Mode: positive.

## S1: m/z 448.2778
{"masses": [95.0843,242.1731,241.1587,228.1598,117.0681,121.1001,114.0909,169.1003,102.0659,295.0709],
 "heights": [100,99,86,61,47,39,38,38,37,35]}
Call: Candidate ion formulas, none certain: C22H43NO6P+ 0.40. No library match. RT = 10.5 min

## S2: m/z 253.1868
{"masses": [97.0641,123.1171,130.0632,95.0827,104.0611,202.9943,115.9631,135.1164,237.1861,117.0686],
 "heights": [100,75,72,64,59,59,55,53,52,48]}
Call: No formula scored well. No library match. RT = 11.0 min

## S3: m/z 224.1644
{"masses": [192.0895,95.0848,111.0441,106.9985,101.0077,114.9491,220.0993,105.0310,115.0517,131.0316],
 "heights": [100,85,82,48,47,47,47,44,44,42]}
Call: No formula scored well. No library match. RT = 11.0 min

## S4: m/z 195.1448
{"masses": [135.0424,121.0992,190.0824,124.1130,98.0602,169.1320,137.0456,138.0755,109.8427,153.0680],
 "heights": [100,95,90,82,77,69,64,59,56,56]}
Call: No formula scored well. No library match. RT = 12.4 min

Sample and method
Organism: Photorhabdus or Xenorhabdus
MS platform: impact
Preparation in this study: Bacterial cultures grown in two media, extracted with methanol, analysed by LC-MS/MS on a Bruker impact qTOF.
Study design: A screen of 114 Photorhabdus and Xenorhabdus strains from Thailand, each extracted with methanol after growth in two different media. The aim is to profile the secondary metabolites of the strains.
Sample metadata: material: bacterial culture extract; extract: methanol; method: Bruker impact qTOF LC-MS/MS
Dataset: PhotoXeno Thai screen
Repository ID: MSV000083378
